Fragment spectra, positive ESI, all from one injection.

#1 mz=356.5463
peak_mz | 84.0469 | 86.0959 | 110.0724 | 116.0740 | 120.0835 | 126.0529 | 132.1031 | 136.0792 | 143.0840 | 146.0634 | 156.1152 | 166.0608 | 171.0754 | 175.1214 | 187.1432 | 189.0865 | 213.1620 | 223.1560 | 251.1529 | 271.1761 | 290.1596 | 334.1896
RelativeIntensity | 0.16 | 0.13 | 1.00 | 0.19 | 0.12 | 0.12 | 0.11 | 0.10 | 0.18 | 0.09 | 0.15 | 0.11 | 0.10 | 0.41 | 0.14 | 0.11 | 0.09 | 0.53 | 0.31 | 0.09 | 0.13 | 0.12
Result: By mass alone: 86.0959 C5H12N+. Observed at 4.1 min.

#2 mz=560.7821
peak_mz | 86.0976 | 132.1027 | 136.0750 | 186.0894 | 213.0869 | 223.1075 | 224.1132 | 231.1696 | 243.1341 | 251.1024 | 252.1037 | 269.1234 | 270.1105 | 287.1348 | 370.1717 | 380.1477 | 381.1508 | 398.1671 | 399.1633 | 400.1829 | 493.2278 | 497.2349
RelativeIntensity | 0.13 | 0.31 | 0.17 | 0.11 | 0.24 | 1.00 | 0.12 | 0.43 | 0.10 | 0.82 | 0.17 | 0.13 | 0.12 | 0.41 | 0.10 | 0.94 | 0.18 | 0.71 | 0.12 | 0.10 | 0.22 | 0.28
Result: By mass alone: 132.1027 C6H14NO2+. Observed at 4.1 min.

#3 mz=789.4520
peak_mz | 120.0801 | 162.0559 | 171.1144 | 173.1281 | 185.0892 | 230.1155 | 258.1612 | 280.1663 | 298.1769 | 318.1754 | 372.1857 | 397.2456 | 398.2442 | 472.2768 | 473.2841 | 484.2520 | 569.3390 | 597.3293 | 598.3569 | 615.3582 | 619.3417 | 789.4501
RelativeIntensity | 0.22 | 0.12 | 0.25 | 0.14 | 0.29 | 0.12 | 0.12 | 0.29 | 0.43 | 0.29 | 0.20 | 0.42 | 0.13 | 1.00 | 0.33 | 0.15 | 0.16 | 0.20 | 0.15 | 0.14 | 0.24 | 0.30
ann | C8H10N+ | C9H8NO2+ | - | C8H17N2O2+ | - | C10H12N7+ | - | C14H22N3O3+ | - | - | - | - | C23H32N3O3+ | C21H38N5O7+ | - | - | - | - | - | - | - | precursor
Result: Likely formula C38H60N8O10 ([M+H]+, ion C38H61N8O10+). Class: Polypeptides. A better scan would help confirm this. (p = 0.87). Observed at 4.1 min.

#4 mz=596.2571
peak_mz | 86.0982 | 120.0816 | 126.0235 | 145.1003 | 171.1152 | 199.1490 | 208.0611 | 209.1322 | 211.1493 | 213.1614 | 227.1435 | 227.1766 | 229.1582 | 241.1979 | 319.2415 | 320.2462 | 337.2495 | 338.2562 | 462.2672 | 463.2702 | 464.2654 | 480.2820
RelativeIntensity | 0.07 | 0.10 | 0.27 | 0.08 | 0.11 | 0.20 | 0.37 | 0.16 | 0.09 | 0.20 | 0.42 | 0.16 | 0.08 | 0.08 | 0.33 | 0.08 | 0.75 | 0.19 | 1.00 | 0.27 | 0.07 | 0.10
ann | - | C8H10N+ | - | C11H13+ | - | C15H19+ | C10H10NO4+ | C16H17+ | C16H19+ | - | C16H19O+ | - | C16H21O+ | C15H29S+ | C24H31+ | - | - | - | C22H40NO9+ (C4H6OS2 lost) | - | - | -
Result: [M+H]+ of C26H45NO10S2; a weak lead is 3-Sulfocholyltaurine, CC(CCC(=O)NCCS(=O)(=O)O)C1CCC2C3C(O)CC4CC(OS(=O)(=O)O)CCC4(C)C3CC(O)C12C or something close to it. Class: Steroids and steroid derivatives. (p = 0.52). Observed at 4.2 min.
Possible structures for C26H45NO10S2 [M+H]+ (probability): 3-Sulfocholyltaurine, CC(CCC(=O)NCCS(=O)(=O)O)C1CCC2C3C(O)CC4CC(OS(=O)(=O)O)CCC4(C)C3CC(O)C12C, p=0.40; CC(CCC(=O)NCCS(=O)(=O)O)C1CCC2C3C(OS(=O)(=O)O)CC4CC(O)CCC4(C)C3CC(O)C12C, p=0.13; CC(CCC(=O)NCCS(=O)(=O)O)C1CCC2C3C(OS(=O)(=O)O)C(O)C4CC(O)CCC4(C)C3CCC12C, p=0.06; not listed, p=0.41

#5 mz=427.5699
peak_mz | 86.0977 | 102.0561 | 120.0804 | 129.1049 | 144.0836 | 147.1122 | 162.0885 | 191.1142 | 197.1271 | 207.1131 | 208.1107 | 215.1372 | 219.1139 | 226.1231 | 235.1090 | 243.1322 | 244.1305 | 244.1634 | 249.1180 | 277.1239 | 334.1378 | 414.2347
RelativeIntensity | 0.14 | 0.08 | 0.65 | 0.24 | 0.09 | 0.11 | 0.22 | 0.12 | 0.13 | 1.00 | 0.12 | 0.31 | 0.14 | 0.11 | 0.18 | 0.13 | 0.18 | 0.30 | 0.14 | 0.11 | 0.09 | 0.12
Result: By mass alone: 147.1122 C6H15N2O2+, 120.0804 C8H10N+. Commonly read as 120.0804 (phenylalanine immonium), though other structures fit. Observed at 4.3 min.

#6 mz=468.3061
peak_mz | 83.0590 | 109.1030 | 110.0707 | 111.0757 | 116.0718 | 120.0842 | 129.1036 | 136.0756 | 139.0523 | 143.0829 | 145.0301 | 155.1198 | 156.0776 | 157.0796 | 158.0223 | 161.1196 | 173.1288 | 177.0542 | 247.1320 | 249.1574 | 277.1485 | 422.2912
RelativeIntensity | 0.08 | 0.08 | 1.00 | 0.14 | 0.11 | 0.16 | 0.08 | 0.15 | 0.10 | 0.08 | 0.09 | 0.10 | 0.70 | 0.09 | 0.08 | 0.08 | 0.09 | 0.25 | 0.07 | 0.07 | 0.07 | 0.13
ann | - | - | C5H8N3+ | - | - | - | - | C8H10NO+ | - | - | - | - | C6H10N3O2+ | - | - | - | C8H17N2O2+ | C10H9O3+ | C15H19O3+ | - | - | -
Result: Ion formula probably C24H42N3O6+. Class: Carboxylic acids and derivatives. (p = 0.80). Observed at 4.4 min.

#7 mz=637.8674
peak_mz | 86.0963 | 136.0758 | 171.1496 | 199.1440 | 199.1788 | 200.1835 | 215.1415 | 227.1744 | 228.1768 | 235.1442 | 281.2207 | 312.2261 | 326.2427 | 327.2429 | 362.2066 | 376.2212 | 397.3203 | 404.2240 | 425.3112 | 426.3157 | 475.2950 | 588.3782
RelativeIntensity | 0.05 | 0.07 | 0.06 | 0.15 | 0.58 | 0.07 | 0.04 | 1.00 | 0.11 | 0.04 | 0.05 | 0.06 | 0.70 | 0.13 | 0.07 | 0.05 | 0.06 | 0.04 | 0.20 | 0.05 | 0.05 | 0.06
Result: By mass alone: 171.1496 C9H19N2O+, 136.0758 C8H10NO+, 86.0963 C5H12N+. Observed at 4.4 min.

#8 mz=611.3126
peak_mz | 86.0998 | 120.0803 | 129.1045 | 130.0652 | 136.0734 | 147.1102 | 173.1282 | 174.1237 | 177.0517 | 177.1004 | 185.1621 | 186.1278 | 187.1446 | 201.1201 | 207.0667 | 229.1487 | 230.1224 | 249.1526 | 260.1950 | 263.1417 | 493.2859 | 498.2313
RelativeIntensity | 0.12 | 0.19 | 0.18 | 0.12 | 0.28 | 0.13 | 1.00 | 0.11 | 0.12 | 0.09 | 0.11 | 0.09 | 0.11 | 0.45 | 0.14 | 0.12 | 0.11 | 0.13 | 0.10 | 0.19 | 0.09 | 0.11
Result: By mass alone: 130.0652 C9H8N+, 120.0803 C8H10N+. Commonly read as 120.0803 (phenylalanine immonium), though other structures fit. Observed at 4.4 min.

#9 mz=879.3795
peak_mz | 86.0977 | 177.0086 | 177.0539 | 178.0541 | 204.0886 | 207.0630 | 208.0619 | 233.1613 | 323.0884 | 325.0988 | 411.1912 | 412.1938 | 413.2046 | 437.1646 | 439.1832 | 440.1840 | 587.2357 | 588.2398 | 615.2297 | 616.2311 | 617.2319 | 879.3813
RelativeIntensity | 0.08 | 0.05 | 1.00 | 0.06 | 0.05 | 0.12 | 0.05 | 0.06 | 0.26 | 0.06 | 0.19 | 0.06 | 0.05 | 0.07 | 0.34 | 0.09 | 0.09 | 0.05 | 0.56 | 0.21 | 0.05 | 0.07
ann | - | - | C10H9O3+ | - | - | C9H9N3O3+• | - | C9H21N4O3+ | C14H15N2O7+ | - | C23H27N2O5+ | - | - | - | - | - | - | C37H34NO6+ | C29H35N4O11+ | - | - | precursor
Result: Likely formula C48H54N4O12 ([M+H]+, ion C48H55N4O12+). (p = 0.70). Observed at 4.7 min.

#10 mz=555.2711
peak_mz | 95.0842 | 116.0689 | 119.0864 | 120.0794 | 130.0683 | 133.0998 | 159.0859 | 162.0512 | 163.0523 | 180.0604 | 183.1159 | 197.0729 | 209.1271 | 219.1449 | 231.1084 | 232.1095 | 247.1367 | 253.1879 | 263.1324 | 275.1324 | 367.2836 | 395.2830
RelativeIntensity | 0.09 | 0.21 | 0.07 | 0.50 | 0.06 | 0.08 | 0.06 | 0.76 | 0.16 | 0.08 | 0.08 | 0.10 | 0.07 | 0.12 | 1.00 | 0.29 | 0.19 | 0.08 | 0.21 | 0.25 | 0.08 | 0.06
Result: By mass alone: 119.0864 C9H11+. Observed at 4.8 min.

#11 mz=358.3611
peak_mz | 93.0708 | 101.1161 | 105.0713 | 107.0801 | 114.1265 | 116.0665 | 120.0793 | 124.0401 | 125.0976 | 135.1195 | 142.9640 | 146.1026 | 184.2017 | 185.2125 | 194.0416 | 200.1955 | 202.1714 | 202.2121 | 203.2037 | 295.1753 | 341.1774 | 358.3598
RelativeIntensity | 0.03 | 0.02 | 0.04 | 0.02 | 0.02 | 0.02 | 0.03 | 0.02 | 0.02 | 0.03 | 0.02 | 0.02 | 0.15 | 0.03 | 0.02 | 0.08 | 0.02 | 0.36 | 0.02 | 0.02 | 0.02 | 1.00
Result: By mass alone: 124.0401 C6H6NO2+, 93.0708 C7H9+. Observed at 4.9 min.

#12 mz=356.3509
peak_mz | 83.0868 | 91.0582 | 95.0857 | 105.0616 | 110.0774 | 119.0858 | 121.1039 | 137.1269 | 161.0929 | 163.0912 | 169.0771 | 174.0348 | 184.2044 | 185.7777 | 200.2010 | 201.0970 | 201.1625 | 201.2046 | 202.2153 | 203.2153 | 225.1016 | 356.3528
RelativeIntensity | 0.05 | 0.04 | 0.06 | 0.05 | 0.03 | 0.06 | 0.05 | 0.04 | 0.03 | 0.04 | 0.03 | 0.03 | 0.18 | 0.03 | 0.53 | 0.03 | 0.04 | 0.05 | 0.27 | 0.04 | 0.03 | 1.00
ann | - | - | C7H11+ | - | - | C9H11+ | - | - | - | - | - | - | - | - | C12H26NO+ (C10H20O lost) | - | - | - | - | - | - | precursor
Result: Ion formula probably C22H46NO2+. The call may need more than this one scan. (p = 0.55). Observed at 5.1 min.

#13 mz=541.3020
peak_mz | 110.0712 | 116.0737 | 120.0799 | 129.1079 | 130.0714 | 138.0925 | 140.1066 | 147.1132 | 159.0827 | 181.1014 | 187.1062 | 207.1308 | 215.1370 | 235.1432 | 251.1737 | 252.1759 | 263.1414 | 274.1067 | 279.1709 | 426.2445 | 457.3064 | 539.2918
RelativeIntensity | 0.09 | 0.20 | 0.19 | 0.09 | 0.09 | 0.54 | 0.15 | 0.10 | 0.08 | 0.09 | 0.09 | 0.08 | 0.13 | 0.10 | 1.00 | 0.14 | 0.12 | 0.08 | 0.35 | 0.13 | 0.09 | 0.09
ann | C5H8N3+ | - | C8H10N+ | - | - | - | C8H14NO+ | C6H15N2O2+ | - | C14H13+ | - | - | - | C13H19N2O2+ | - | - | C17H17N3+• | C15H16NO4+ | C15H23N2O3+ | - | C27H41N2O4+ (C2N2O2 lost) | -
Result: Ion formula probably C29H41N4O6+. A better scan would help confirm this. (p = 0.73). Observed at 5.1 min.

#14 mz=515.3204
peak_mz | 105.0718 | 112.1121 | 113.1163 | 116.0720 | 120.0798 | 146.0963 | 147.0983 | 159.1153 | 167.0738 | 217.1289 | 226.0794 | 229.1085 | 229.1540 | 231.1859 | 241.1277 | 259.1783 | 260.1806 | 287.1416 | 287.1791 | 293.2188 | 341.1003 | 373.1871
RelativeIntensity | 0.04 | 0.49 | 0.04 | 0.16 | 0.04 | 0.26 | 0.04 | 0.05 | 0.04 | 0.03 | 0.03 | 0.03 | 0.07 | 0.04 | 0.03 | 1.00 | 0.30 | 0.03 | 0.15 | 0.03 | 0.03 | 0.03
ann | - | C7H14N+ | - | - | C8H10N+ | C10H12N+ | - | - | - | - | - | - | C11H21N2O3+ | - | - | - | - | - | - | - | - | -
Result: Likely formula C28H42N4O5 ([M+H]+, ion C28H43N4O5+). Class: Carboxylic acids and derivatives. (p = 0.82). Observed at 5.1 min.

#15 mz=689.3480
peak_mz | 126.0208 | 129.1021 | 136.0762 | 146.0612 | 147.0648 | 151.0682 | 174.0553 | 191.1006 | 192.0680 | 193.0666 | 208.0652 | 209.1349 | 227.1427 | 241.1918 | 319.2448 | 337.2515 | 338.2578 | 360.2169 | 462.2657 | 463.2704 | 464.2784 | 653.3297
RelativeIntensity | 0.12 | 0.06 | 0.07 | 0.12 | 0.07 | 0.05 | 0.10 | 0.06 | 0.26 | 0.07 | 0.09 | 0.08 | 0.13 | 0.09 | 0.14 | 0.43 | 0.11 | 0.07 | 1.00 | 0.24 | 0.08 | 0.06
ann | - | C6H13N2O+ | C8H10NO+ | - | C6H11O4+ | - | C10H8NO2+ | - | - | - | - | C13H21S+ | C16H19O+ | C13H25N2O2+ | C21H35S+ | - | - | C21H30NO4+ | - | - | C29H38NO4+ | -
Result: Ion formula probably C36H53N2O9S+. (p = 0.53). Observed at 5.3 min.
Possible structures for C36H52N2O9S [M+H]+ (probability): CC(CCC(=O)NCCS(=O)(=O)O)C1CCC2C3C(O)CC4CC(OC(=O)CC5C(=O)Nc6ccccc65)CCC4(C)C3CC(O)C12C (in silico), p=0.16; not listed, p=0.84

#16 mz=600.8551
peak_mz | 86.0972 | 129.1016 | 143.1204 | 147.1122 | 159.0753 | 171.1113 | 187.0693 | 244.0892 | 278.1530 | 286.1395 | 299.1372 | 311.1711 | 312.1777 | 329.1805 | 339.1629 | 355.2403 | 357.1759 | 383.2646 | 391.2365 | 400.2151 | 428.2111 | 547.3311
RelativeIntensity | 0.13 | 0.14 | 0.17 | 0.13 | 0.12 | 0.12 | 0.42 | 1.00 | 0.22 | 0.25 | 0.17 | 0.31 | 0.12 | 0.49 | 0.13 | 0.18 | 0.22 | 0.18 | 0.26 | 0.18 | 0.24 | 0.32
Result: By mass alone: 147.1122 C6H15N2O2+, 86.0972 C5H12N+. Observed at 5.4 min.

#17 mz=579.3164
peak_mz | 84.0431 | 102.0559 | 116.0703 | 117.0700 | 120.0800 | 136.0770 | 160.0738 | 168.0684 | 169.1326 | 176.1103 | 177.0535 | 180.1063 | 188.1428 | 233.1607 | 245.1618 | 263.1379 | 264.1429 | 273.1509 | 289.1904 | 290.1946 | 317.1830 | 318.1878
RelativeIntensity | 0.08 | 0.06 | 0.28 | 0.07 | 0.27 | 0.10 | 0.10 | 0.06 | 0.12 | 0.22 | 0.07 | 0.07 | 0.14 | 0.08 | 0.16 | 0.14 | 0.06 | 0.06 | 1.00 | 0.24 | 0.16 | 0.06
ann | - | C4H8NO2+ | C5H10NO2+ | C9H9+ | C8H10N+ | - | - | - | C9H17N2O+ | - | - | - | C13H18N+ | C9H21N4O3+ | - | C14H19N2O3+ | - | - | C17H25N2O2+ | - | C13H25N4O5+ | -
Result: Likely formula C32H42N4O6 ([M+H]+, ion C32H43N4O6+). (p = 0.76). Observed at 5.4 min.

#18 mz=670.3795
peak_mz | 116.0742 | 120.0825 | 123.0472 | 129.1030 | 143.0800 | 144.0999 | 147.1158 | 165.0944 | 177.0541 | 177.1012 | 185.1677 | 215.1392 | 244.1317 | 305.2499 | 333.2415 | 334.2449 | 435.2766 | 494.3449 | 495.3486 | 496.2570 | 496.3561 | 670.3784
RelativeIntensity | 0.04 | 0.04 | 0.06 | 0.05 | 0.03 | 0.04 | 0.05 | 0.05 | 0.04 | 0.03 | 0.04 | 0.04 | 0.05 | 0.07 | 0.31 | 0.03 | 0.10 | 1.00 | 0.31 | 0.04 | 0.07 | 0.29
ann | - | - | - | - | - | - | - | - | - | - | - | - | - | - | C21H33O3+ | - | C25H39O6+ | - | - | C25H38NO9+ (C9H18O3 lost) | - | precursor
Result: Ion formula probably C34H56NO12+. (p = 0.90). Observed at 5.4 min.

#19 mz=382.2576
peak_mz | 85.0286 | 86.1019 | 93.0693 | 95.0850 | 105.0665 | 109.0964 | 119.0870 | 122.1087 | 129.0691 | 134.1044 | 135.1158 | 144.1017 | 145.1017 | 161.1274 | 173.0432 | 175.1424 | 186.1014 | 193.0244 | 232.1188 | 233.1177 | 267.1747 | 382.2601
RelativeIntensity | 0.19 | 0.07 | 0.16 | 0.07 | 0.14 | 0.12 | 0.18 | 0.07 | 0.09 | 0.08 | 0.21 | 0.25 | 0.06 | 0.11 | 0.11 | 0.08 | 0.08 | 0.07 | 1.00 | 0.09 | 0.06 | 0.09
ann | C4H5O2+ | - | C7H9+ | C7H11+ | - | - | - | - | C10H9+ | - | - | C7H14NO2+ | C11H13+ | - | - | - | - | - | C10H18NO5+ (C11H18 lost) | - | C19H23O+ (C2H13NO4 lost) | precursor
Result: Ion formula probably C21H36NO5+. (p = 0.85). Observed at 5.5 min.
Possible structures for C21H32O5 [M+NH4]+ (probability): Aulacocarpine a, COC(=O)C(=CCC1C2(CCC3C(C)(C)C(O)CCC13C)CO2)C1CO1, p=0.10; C=C1CCC2C(C)(CO)C(O)CCC2(C)C1CC(OC)C1=CCOC1=O, p=0.03; not listed, p=0.87

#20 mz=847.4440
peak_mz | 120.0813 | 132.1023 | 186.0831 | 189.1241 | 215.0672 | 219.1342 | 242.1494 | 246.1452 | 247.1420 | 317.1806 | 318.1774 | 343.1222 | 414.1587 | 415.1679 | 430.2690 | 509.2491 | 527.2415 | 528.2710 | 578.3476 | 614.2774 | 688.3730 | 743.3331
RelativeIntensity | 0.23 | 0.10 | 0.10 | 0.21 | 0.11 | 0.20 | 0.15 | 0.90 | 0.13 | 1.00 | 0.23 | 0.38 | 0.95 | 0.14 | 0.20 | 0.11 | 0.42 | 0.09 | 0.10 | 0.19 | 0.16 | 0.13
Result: By mass alone: 132.1023 C6H14NO2+, 120.0813 C8H10N+. Commonly read as 120.0813 (phenylalanine immonium), though other structures fit. Observed at 5.6 min.

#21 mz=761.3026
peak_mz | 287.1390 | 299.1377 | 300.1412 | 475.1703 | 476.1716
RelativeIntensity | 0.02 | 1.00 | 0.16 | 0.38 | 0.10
ann | - | C17H19N2O3+ | - | C23H27N2O9+ | -
Result: [M+H]+ of C39H44N4O12; a weak lead is Bilirubin glucuronide, C=CC1=C(C)C(=Cc2[nH]c(Cc3[nH]c(C=C4NC(=O)C(C)=C4C=C)c(C)c3CCC(=O)O)c(CCC(=O)OC3OC(C(=O)O)C(O)C(O)C3O)c2C)NC1=O or something close to it. Class: Tetrapyrroles and derivatives. (p = 0.53). Observed at 5.7 min.
Possible structures for C39H44N4O12 [M+H]+ (probability): Bilirubin glucuronide, C=CC1=C(C)C(=Cc2[nH]c(Cc3[nH]c(C=C4NC(=O)C(C)=C4C=C)c(C)c3CCC(=O)O)c(CCC(=O)OC3OC(C(=O)O)C(O)C(O)C3O)c2C)NC1=O, p=0.23; mono(glucosyluronic acid)bilirubin, C=CC1=C(C)C(=Cc2[nH]c(Cc3[nH]c(C=C4NC(=O)C(C)=C4C=C)c(C)c3CCC(=O)OC3OC(C(=O)O)C(O)C(O)C3O)c(CCC(=O)O)c2C)NC1=O, p=0.21; C=CC1=C(C)C(=Cc2[nH]c(Cc3[nH]c(C=C4NC(=O)C(C)=C4C=C)c(C)c3CCC(=O)O)c(CCC(=O)OC3C(O)C(O)OC(C(=O)O)C3O)c2C)NC1=O, p=0.03; C=CC1=C(C)C(=Cc2[nH]c(Cc3[nH]c(C=C4NC(=O)C(C)=C4C=C)c(C)c3CCC(=O)O)c(CCC(=O)OC3C(O)OC(C(=O)O)C(O)C3O)c2C)NC1=O, p=0.03; not listed, p=0.50

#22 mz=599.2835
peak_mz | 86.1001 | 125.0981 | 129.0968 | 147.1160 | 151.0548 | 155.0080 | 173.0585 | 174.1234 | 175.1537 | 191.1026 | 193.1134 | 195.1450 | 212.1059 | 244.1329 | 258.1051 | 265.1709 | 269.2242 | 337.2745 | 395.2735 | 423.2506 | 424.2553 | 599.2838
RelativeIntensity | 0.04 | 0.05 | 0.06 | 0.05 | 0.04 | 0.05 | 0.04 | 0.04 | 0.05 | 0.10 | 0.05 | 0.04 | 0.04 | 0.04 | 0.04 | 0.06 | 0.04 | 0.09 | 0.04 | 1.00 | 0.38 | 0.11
ann | - | - | - | C11H15+ | C12H7+ | - | - | - | - | - | - | - | - | - | - | - | - | C21H37O3+ | C30H35+ | C25H36NaO4+ (C6H8O6 lost) | - | precursor
Result: Ion formula probably C31H44NaO10+. A better scan would help confirm this. (p = 0.71). Observed at 6.0 min.

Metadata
Organism: Mus musculus
Acquired on: maXis
Treatment: gavage of Glycocholic acid
Background: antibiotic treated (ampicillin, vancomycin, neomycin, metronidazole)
Material: caecum
Extract: methanol-water (7:3)
Health: healthy
Method: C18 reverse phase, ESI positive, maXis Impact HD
Data set: Antibiotic Mice All Tissue
